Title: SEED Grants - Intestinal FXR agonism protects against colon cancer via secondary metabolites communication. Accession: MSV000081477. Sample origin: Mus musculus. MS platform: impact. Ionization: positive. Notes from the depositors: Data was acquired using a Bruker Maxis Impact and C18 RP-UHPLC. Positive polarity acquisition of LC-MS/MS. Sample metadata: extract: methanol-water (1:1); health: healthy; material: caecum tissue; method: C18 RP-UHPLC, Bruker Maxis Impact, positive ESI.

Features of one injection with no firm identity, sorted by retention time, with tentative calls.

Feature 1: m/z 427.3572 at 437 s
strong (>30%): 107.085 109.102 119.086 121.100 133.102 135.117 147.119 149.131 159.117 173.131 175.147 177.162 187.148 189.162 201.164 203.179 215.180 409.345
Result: Composition C29H47O2+; not identified further. This scan alone may not settle the call.

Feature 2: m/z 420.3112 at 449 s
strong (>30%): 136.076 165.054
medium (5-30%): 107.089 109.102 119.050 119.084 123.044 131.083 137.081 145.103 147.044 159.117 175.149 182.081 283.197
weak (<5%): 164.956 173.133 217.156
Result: Likely Tyr-C16:0, CCCCCCCCCCCCCCCC(=O)NC(Cc1ccc(O)cc1)C(=O)O or a close isomer (C25H41NO4, [M+H]+). Class: Carboxylic acids and derivatives. Estimated probability 0.76.
Structure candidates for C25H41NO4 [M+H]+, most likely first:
  45% Tyr-C16:0, CCCCCCCCCCCCCCCC(=O)NC(Cc1ccc(O)cc1)C(=O)O
  55% other
Assigned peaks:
  182.081: C9H12NO3+
  175.149: C13H19+
  173.133: C13H17+
  159.117: C12H15+
  147.044: C9H7O2+
  136.076: C8H10NO+
  123.044: C7H7O2+
  109.102: C8H13+

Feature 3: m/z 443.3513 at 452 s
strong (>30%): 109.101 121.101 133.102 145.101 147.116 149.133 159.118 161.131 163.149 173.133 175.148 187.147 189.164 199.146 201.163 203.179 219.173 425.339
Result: Likely formula C29H46O3 ([M+H]+, ion C29H47O3+). Class: Prenol lipids. Estimated probability 0.76.
Assigned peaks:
  203.179: C15H23+
  201.163: C15H21+
  189.164: C14H21+
  187.147: C14H19+
  175.148: C13H19+
  173.133: C13H17+
  163.149: C12H19+
  159.118: C12H15+
  149.133: C11H17+
  147.116: C11H15+
  145.101: C11H13+
  133.102: C10H13+
  121.101: C9H13+
  109.101: C8H13+

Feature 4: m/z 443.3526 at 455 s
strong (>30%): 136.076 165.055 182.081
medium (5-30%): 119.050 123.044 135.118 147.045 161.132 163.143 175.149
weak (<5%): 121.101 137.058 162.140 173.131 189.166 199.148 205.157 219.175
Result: Composition C29H47O3+; not identified further. This scan alone may not settle the call. Some main peaks are unassigned, so the spectrum may be mixed.

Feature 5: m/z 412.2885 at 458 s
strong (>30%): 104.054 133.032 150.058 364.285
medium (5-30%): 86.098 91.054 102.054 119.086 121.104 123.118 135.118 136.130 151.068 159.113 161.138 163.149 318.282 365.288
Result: Tentatively the lipid FA 18:2 amide of methionine (C23H41NO3S, [M+H]+). Estimated probability 0.57.
Assigned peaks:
  364.285: C22H38NO3+ (loss of CH4S)
  163.149: C12H19+
  150.058: C5H12NO2S+
  133.032: C5H9O2S+
  119.086: C9H11+
  104.054: C4H10NS+
  91.054: C7H7+

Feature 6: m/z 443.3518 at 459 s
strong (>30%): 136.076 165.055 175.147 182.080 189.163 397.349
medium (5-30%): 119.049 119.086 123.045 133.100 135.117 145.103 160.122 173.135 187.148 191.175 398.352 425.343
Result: Tentative composition C29H47O3+. This scan alone may not settle the call.

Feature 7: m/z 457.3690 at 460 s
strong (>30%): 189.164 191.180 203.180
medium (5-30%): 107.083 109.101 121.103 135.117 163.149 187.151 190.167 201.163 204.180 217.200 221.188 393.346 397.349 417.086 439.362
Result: Precursor loses C2H4O2 to 397.349. Low-mass fragments fit 135.117 C10H15+. No formula scored well. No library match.

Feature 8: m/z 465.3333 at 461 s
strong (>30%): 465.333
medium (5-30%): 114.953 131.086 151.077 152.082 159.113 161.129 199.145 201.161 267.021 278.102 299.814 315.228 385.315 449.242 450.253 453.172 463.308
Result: Tentative composition C29H46NaO3+. This scan alone may not settle the call.

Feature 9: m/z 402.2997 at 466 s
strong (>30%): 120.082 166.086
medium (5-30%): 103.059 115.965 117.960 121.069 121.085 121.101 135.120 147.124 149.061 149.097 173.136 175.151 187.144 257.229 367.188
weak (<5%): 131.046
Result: Likely the lipid FA 16:1 amide of phenylalanine (C25H39NO3, [M+H]+). Estimated probability 0.76.
Assigned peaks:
  166.086: C9H12NO2+
  149.097: C10H13O+
  149.061: C9H9O2+
  121.101: C9H13+
  120.082: C8H10N+

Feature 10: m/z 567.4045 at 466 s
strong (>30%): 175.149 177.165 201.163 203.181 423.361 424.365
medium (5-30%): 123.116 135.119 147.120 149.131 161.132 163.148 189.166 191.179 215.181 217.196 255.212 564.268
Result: Tentative composition C36H55O5+. This scan alone may not settle the call.

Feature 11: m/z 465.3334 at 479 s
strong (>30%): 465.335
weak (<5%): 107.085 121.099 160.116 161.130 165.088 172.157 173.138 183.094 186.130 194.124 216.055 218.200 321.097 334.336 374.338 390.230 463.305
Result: Composition C29H46NaO3+; not identified further. This ion alone may not settle the call.

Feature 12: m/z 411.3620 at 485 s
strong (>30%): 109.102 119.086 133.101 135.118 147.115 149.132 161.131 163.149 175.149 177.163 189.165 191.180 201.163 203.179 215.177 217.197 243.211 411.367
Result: Composition C29H47O+; not identified further. This scan alone may not settle the call.

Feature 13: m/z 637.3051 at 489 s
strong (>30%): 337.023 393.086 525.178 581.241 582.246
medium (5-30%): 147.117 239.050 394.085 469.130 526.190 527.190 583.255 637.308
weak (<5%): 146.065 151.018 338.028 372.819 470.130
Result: Tentative composition C33H51O8P2+. Estimated probability 0.58.
Structure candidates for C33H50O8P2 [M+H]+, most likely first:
  47% CC(C)(C)c1ccc(OP2(=O)OCC3(CO2)COP(=O)(Oc2ccc(C(C)(C)C)cc2C(C)(C)C)OC3)c(C(C)(C)C)c1
  53% other
Assigned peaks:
  637.308: precursor
  581.241: C29H43O8P2+ (loss of C4H8)
  526.190: C25H36O8P2+•
  393.086: C15H23O8P2+
  337.023: C11H15O8P2+
  147.117: C11H15+

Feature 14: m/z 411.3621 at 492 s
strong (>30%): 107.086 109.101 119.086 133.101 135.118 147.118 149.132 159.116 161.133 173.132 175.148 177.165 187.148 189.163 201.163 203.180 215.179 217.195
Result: Likely formula C29H46O ([M+H]+, ion C29H47O+). Class: Prenol lipids. Estimated probability 0.83.
Structure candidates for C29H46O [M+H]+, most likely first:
  29% CC1(C)CCC2CCC3(C)C(=CCC4C5(C)CCC(=O)C(C)(C)C5CCC43C)C2C1
  3% CC1CCC2(C)CCC3(C)C(=CCC4C5(C)CCC(=O)C(C)C5CCC43C)C2C1C
  68% other
Assigned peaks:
  217.195: C16H25+ (loss of C13H22O)
  215.179: C16H23+ (loss of C13H24O)
  203.180: C15H23+
  189.163: C14H21+
  187.148: C14H19+
  177.165: C13H21+
  175.148: C13H19+
  173.132: C13H17+
  161.133: C12H17+
  149.132: C11H17+
  135.118: C10H15+
  133.101: C10H13+
  119.086: C9H11+
  109.101: C8H13+
  107.086: C8H11+

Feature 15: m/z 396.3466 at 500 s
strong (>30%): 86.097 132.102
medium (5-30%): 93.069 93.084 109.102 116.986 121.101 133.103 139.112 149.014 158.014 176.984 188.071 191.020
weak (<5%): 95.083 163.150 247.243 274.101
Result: Tentatively the lipid FA 18:1 amide of leucine (C24H45NO3, [M+H]+). Estimated probability 0.66.
Assigned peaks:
  139.112: C9H15O+
  132.102: C6H14NO2+
  121.101: C9H13+
  109.102: C8H13+
  93.069: C7H9+
  86.097: C5H12N+
